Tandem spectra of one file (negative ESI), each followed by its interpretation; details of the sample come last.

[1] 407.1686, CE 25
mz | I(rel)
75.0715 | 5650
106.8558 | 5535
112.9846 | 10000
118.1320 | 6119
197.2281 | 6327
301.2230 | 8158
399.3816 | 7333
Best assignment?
Ion formula C19H26F3O6-; adduct and structure open. This ion alone may not settle the call. Much of the strong signal is not assigned to this ion. RT = 1162 s

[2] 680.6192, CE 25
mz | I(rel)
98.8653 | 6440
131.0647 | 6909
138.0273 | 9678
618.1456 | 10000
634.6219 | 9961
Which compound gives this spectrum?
Best ion formula, uncertain: C42H82NO5-. This scan alone may not settle the call. Much of the strong signal is not assigned to this ion. RT = 1163 s

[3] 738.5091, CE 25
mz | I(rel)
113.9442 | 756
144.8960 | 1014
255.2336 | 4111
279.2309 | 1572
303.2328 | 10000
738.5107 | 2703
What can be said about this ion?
Ion C41H73NO8P-, likely [M-H]- of C41H74NO8P; structure open. Class: Glycerophospholipids. RT = 1163 s.
Peaks: m/z 255.2336 C16H31O2-; m/z 303.2328 C20H31O2-; m/z 738.5107 C41H73NO8P- precursor

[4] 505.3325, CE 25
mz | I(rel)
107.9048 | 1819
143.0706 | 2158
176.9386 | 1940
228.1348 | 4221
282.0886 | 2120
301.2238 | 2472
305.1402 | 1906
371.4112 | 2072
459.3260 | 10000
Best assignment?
Best ion formula, uncertain: C33H45O4-. RT = 1164 s

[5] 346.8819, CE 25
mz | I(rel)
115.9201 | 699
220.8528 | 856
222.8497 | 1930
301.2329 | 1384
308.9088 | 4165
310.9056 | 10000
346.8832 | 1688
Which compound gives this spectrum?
Likely inorganic or metal-containing ion. RT = 1165 s

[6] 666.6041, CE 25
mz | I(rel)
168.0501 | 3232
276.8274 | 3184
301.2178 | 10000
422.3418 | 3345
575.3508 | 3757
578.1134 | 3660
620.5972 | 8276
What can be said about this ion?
Best ion formula, uncertain: C41H80NO5-. RT = 1165 s.
Peaks: m/z 301.2178 C20H29O2-; m/z 620.5972 C40H78NO3- loss of CH2O2

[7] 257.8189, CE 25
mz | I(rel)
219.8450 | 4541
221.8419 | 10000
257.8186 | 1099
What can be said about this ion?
Likely inorganic or metal-containing ion. RT = 1165 s

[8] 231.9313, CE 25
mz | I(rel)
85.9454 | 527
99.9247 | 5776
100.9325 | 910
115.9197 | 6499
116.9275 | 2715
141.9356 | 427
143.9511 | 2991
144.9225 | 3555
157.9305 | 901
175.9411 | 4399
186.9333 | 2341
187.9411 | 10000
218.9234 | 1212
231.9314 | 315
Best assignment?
Likely inorganic or metal-containing ion. RT = 1166 s

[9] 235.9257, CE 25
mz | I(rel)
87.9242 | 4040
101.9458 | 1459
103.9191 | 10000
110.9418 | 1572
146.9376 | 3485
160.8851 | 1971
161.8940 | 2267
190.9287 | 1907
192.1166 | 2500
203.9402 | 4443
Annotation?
Likely inorganic or metal-containing ion. RT = 1166 s

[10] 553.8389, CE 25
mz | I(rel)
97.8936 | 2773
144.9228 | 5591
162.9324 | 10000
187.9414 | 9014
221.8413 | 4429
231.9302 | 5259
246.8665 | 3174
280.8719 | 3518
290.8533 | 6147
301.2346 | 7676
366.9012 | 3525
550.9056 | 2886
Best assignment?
Likely inorganic or metal-containing ion. RT = 1166 s

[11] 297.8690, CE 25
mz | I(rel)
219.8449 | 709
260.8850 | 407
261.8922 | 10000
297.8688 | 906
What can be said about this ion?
Likely inorganic or metal-containing ion. RT = 1167 s

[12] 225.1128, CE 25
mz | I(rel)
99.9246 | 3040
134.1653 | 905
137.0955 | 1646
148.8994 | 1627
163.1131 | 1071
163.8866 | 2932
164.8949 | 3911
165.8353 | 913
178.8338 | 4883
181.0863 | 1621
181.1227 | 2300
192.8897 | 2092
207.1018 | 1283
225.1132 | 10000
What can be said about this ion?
Losses from the precursor: H2O to 207.1018, CO2 to 181.1227. RT = 1169 s

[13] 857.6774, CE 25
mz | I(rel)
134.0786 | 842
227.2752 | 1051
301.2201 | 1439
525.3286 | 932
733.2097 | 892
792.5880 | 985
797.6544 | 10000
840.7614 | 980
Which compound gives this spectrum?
Probably SM 41:2;O2, C46H91N2O6P, as [M+CH3COO]-. This scan alone may not settle the call. RT = 1170 s.
Peaks: m/z 227.2752 C16H35-; m/z 797.6544 C46H90N2O6P- loss of C2H4O2

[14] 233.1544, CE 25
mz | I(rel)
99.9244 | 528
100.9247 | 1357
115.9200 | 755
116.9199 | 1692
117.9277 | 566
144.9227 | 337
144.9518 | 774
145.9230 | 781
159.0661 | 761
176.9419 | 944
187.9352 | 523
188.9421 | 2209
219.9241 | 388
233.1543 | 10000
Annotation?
Likely inorganic or metal-containing ion. The spectrum may be mixed. RT = 1171 s

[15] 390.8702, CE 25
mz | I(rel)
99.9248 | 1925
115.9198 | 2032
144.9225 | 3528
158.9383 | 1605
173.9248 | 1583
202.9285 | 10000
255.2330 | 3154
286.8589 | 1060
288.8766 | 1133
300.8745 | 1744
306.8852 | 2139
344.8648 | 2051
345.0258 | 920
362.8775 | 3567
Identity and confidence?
Likely inorganic or metal-containing ion. RT = 1171 s

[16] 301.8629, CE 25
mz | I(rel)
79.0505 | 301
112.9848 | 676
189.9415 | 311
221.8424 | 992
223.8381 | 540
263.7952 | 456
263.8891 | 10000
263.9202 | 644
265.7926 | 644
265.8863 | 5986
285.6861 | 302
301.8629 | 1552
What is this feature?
Likely inorganic or metal-containing ion. RT = 1172 s

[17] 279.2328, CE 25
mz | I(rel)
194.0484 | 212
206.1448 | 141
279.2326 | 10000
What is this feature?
Best ion formula, uncertain: C18H31O2-. This scan alone may not settle the call. RT = 1174 s

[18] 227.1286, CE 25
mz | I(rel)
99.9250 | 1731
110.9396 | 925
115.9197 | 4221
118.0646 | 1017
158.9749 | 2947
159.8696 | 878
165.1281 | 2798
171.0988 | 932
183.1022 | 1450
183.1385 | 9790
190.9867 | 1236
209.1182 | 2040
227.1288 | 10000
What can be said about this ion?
A weak lead: FA 12:2;O2, C12H20O4, [M-H]-. The spectrum may be mixed. RT = 1176 s.
Peaks: m/z 165.1281 C11H17O- loss of CH2O3; m/z 183.1022 C10H15O3- loss of C2H4O; m/z 183.1385 C11H19O2- loss of CO2; m/z 209.1182 C12H17O3- loss of H2O; m/z 227.1288 C12H19O4- precursor

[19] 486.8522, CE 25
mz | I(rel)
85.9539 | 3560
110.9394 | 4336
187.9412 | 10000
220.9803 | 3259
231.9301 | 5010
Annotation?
Likely inorganic or metal-containing ion. RT = 1178 s

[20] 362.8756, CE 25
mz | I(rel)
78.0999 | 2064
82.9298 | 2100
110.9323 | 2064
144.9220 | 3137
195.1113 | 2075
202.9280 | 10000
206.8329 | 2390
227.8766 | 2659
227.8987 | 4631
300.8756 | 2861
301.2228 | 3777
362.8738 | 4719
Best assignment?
Likely inorganic or metal-containing ion. RT = 1182 s

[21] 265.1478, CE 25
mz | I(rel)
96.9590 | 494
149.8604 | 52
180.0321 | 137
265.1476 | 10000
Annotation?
Best ion formula, uncertain: C12H25O4S-. RT = 1184 s

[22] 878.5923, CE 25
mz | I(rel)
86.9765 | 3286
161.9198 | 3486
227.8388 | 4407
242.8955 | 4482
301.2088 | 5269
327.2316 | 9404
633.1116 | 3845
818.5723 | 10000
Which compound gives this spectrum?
Best ion formula, uncertain: C49H85NO10P-. RT = 1185 s

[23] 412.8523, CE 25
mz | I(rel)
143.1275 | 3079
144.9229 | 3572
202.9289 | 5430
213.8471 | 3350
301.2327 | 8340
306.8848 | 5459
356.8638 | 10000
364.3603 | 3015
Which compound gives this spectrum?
Likely inorganic or metal-containing ion. This scan alone may not settle the call. RT = 1185 s

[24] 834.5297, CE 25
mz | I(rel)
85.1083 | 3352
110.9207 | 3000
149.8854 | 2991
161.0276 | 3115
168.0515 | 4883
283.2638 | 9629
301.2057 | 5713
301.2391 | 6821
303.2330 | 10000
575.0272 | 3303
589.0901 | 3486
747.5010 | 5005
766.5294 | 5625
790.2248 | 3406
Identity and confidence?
Best ion formula, uncertain: C46H77NO10P-. RT = 1185 s

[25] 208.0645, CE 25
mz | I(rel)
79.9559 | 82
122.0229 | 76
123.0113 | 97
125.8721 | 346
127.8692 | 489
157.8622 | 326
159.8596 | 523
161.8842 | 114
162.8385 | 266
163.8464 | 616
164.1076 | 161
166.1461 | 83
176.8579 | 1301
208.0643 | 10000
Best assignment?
Likely inorganic or metal-containing ion. RT = 1185 s

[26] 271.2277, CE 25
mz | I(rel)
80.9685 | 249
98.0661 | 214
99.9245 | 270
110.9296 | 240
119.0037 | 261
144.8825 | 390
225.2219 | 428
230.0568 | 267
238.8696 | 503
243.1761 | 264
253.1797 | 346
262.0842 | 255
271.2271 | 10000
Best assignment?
Ion formula C16H31O3-; adduct and structure open. This scan alone may not settle the call. RT = 1186 s

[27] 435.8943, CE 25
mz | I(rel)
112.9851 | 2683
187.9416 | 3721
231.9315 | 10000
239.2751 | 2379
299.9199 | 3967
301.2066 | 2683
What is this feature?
Likely inorganic or metal-containing ion. RT = 1186 s

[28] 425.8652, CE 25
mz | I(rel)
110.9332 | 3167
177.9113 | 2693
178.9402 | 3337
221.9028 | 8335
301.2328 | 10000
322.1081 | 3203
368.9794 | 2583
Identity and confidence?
Likely inorganic or metal-containing ion. RT = 1186 s

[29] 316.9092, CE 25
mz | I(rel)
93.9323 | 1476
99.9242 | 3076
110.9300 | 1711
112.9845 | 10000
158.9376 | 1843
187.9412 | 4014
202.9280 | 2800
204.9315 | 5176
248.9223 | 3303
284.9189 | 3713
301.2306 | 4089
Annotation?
Likely inorganic or metal-containing ion. RT = 1188 s

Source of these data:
Species: Mus musculus
Acquired on: Thermo Q Exactive Plus Orbitrap
Material: liver
Genotype: wild type
Method: negative mode, reversed phase C18
Treatment: 24 h fasting, no NAC
Sample: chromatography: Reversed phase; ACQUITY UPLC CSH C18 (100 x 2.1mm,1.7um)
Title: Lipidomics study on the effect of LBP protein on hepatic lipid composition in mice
